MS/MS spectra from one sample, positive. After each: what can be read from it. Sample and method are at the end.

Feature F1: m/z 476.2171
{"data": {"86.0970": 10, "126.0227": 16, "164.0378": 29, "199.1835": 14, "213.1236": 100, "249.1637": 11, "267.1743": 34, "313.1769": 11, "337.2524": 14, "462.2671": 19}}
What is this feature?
By mass alone: 86.0970 C5H12N+. Formula: undetermined. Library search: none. It comes off at 4.0 min.

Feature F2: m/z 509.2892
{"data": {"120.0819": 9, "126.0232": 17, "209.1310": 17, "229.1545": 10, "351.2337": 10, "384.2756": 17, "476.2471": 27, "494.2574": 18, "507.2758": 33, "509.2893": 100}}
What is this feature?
Likely formula C23H44N2O8S ([M+H]+, ion C23H45N2O8S+). A better scan would help confirm this. It comes off at 4.0 min.
Candidates for C23H44N2O8S [M+H]+, with the chance of each: C[N+](C)(C)CC(CC(=O)[O-])OC(=O)CCCCCCCCCCCCC(=O)NCCS(=O)(=O)O (in silico): 17% | not listed: 83%
Fragment ions: 120.0819 = C8H10N+ | 126.0232 = C2H8NO3S+ | 229.1545 = C11H21N2O3+ | 384.2756 = C21H38NO5+ (C2H7NO3S lost) | 509.2893 = C23H45N2O8S+ (precursor)

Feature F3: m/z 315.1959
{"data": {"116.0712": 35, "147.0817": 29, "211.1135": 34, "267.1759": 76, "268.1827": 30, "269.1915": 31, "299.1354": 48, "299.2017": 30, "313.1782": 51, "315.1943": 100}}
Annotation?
Mass differences fit CH2O2 to 269.1915. Formula: undetermined. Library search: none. It comes off at 4.3 min.

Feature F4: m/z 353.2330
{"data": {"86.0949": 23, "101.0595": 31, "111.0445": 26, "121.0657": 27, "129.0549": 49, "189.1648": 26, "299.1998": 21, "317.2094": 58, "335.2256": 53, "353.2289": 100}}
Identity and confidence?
Mass differences fit 2 H2O to 317.2094, 3 H2O to 299.1998. By mass alone: 86.0949 C5H12N+. Commonly read as 86.0949 (leucine or isoleucine immonium), though other structures fit. Formula: undetermined. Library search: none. It comes off at 4.0 min.

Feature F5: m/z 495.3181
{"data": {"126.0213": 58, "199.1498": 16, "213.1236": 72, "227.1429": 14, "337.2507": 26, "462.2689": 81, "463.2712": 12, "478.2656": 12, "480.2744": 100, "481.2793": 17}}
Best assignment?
Tentative composition C25H43N4O6+. It comes off at 4.1 min.
Fragment ions: 199.1498 = C15H19+ | 213.1236 = C10H17N2O3+ | 227.1429 = C16H19O+

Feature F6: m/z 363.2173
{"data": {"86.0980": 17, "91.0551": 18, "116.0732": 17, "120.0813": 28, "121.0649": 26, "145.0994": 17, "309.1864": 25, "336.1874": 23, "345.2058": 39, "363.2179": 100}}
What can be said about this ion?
Mass differences fit H2O to 345.2058, 3 H2O to 309.1864. By mass alone: 120.0813 C8H10N+, 86.0980 C5H12N+. Commonly read as 120.0813 (phenylalanine immonium), 86.0980 (leucine or isoleucine immonium), though other structures fit. Formula: undetermined. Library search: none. It comes off at 4.3 min.

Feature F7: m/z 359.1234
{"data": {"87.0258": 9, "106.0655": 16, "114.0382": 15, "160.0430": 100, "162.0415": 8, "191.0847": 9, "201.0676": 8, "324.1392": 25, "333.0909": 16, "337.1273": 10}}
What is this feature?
By mass alone: 106.0655 C7H8N+. Formula: undetermined. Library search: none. It comes off at 4.1 min.

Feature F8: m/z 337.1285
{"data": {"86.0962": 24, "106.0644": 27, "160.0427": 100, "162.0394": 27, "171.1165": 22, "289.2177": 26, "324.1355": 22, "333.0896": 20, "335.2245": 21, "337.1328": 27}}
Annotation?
By mass alone: 86.0962 C5H12N+. Commonly read as 86.0962 (leucine or isoleucine immonium), though other structures fit. Formula: undetermined. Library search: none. It comes off at 4.3 min.

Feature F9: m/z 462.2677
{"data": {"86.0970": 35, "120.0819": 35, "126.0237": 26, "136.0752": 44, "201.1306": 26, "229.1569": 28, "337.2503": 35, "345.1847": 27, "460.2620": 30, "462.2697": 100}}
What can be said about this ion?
Tentative composition C26H40NO4S+. This ion alone may not settle the call. It comes off at 4.0 min.
Fragment ions: 86.0970 = C5H12N+ | 120.0819 = C8H10N+ | 136.0752 = C8H10NO+ | 201.1306 = C11H21OS+ | 229.1569 = C16H21O+ | 337.2503 = C24H33O+ (C2H7NO3S lost) | 345.1847 = C21H29O2S+ (C5H11NO2 lost) | 462.2697 = C26H40NO4S+ (precursor)

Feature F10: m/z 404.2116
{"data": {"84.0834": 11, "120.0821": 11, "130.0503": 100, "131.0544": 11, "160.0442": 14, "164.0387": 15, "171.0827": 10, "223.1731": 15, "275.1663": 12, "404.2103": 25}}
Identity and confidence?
Mass differences fit C5H7NO3 to 275.1663. Formula: undetermined. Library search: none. It comes off at 4.3 min.

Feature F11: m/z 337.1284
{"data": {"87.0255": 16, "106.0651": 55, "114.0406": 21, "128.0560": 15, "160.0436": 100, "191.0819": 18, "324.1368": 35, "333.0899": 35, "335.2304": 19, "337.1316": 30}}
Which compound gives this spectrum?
Formula: undetermined. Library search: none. It comes off at 4.3 min.

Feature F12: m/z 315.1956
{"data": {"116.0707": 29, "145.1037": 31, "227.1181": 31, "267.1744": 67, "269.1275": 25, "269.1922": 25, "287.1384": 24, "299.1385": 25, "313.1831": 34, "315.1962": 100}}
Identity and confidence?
Mass differences fit CH2O2 to 269.1922. Formula: undetermined. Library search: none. It comes off at 4.3 min.

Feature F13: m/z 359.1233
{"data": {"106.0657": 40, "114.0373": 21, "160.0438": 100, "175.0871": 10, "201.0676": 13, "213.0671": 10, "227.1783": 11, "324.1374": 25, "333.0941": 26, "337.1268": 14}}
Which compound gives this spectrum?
By mass alone: 106.0657 C7H8N+. Formula: undetermined. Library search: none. It comes off at 4.2 min.

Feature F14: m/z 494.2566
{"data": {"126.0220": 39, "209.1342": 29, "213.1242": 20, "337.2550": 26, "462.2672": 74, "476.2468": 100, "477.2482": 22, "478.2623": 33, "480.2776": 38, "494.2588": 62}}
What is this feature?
Tentative composition C26H40NO6S+. Likely class: Steroids and steroid derivatives. It comes off at 4.2 min.
Fragment ions: 126.0220 = C2H8NO3S+ | 476.2468 = C26H38NO5S+ (H2O lost) | 494.2588 = C26H40NO6S+ (precursor)

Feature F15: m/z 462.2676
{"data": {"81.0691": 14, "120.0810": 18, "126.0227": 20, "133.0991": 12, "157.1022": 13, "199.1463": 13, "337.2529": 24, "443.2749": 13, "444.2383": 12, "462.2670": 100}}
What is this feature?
Tentative composition C26H40NO4S+. A better scan would help confirm this. It comes off at 4.3 min.
Fragment ions: 81.0691 = C6H9+ | 120.0810 = C8H10N+ | 126.0227 = C2H8NO3S+ | 157.1022 = C12H13+ | 199.1463 = C15H19+ | 462.2670 = C26H40NO4S+ (precursor)

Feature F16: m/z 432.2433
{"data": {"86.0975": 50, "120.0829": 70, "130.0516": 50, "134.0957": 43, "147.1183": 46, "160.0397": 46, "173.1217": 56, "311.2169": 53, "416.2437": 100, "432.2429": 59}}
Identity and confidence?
Tentative composition C21H35N3NaO5+. A better scan would help confirm this. It comes off at 4.1 min.
Fragment ions: 86.0975 = C5H12N+ | 134.0957 = C9H12N+ | 147.1183 = C11H15+ | 160.0397 = C9H6NO2+ | 311.2169 = C16H32NaO4+ (C5H3N3O lost) | 432.2429 = C21H35N3NaO5+ (precursor)

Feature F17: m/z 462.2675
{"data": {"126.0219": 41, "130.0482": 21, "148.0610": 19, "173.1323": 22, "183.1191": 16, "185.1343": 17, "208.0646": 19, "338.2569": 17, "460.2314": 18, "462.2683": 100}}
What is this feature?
Tentative composition C26H40NO4S+. A better scan would help confirm this. It comes off at 4.3 min.
Fragment ions: 126.0219 = C2H8NO3S+ | 130.0482 = C5H8NO3+ | 148.0610 = C5H10NO4+ | 173.1323 = C13H17+ | 183.1191 = C11H19S+ | 208.0646 = C7H14NO4S+ | 462.2683 = C26H40NO4S+ (precursor)

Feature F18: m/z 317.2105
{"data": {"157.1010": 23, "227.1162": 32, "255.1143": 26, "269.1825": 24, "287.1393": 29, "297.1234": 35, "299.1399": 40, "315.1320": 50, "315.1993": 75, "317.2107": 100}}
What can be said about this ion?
Tentative composition C20H29O3+. Much of the strong signal is not assigned to this ion. It comes off at 4.4 min.

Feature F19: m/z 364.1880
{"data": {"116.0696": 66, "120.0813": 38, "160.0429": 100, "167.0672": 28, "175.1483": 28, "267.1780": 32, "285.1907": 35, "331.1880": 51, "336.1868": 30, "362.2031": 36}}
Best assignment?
By mass alone: 120.0813 C8H10N+, 116.0696 C5H10NO2+. Commonly read as 120.0813 (phenylalanine immonium), though other structures fit. Formula: undetermined. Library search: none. It comes off at 4.1 min.

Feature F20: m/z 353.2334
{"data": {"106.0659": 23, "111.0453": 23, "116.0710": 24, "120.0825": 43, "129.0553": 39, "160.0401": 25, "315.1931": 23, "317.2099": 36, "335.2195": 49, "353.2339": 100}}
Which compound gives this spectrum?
Mass differences fit 2 H2O to 317.2099. By mass alone: 116.0710 C5H10NO2+, 111.0453 C6H7O2+. Formula: undetermined. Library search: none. It comes off at 4.0 min.

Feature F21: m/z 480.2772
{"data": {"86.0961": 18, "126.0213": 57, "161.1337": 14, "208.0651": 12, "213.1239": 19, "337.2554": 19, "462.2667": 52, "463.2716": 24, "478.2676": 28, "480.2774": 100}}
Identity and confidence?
Likely formula C26H45NO7S ([M+H-2H2O]+, ion C26H42NO5S+). It comes off at 4.2 min.
Fragment ions: 86.0961 = C5H12N+ | 126.0213 = C2H8NO3S+ | 161.1337 = C12H17+ | 208.0651 = C7H14NO4S+ | 462.2667 = C26H40NO4S+ (H2O lost) | 480.2774 = C26H42NO5S+ (precursor)

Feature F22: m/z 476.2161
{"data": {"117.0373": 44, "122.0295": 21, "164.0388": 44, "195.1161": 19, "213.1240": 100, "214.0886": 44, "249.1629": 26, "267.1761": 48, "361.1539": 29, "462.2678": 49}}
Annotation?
Formula: undetermined. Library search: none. It comes off at 4.3 min.

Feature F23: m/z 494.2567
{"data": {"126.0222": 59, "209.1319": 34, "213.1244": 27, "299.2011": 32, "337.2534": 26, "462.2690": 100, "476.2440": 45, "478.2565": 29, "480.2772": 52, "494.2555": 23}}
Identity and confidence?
Tentative composition C26H40NO6S+. It comes off at 4.3 min.
Fragment ions: 126.0222 = C2H8NO3S+ | 209.1319 = C16H17+ | 476.2440 = C26H38NO5S+ (H2O lost) | 494.2555 = C26H40NO6S+ (precursor)

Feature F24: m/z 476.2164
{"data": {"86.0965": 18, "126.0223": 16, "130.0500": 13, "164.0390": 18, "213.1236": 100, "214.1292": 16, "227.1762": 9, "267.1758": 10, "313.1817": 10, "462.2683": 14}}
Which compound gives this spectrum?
By mass alone: 86.0965 C5H12N+. Commonly read as 86.0965 (leucine or isoleucine immonium), though other structures fit. Formula: undetermined. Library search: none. It comes off at 4.1 min.

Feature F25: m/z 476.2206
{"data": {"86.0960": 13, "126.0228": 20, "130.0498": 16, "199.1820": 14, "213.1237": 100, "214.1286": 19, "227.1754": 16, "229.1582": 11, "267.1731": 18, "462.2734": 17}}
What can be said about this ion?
By mass alone: 86.0960 C5H12N+. Formula: undetermined. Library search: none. It comes off at 4.0 min.

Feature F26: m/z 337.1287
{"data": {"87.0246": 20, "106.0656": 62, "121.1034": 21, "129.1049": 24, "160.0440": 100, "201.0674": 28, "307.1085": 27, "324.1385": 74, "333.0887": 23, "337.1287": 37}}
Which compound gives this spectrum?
By mass alone: 106.0656 C7H8N+. Formula: undetermined. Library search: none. It comes off at 4.2 min.

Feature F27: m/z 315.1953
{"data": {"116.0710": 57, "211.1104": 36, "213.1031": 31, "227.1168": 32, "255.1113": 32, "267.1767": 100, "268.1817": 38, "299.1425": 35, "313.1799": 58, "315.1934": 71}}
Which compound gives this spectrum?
Ion formula C20H27O3+; adduct and structure open. It comes off at 4.3 min.

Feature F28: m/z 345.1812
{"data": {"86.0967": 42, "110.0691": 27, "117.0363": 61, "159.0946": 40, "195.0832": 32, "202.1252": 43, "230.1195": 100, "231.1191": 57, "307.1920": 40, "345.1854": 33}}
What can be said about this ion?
Tentative composition C19H25N2O4+. A better scan would help confirm this. It comes off at 4.4 min.

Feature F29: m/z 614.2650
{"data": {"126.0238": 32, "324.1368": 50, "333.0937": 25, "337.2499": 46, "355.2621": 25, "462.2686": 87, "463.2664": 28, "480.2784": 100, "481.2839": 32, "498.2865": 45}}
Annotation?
Tentative composition C26H48NO11S2+. This ion alone may not settle the call. It comes off at 4.1 min.
Fragment ions: 324.1368 = C23H18NO+ | 337.2499 = C24H33O+ | 355.2621 = C24H35O2+

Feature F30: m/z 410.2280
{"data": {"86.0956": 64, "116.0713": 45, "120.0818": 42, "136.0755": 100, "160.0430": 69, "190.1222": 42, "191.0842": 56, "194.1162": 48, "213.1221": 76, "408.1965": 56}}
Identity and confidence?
By mass alone: 116.0713 C5H10NO2+, 86.0956 C5H12N+. Commonly read as 86.0956 (leucine or isoleucine immonium), though other structures fit. Formula: undetermined. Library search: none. It comes off at 4.0 min.

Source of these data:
Sample origin: Mus musculus
Instrument: maXis
Preparation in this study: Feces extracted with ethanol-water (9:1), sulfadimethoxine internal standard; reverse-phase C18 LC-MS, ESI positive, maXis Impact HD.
Sample: genotype: Cd8a knockout; antibiotics: ampicillin, vancomycin, neomycin, metronidazole; time: 11 months; health: NASH, obesity, HCC,CD8KO, ABX; extract: ethanol-water (9:1); treatment: high-fat diet; method: reverse phase C18, ESI positive, maXis Impact HD; strain: C57Bl/6; material: feces
Study: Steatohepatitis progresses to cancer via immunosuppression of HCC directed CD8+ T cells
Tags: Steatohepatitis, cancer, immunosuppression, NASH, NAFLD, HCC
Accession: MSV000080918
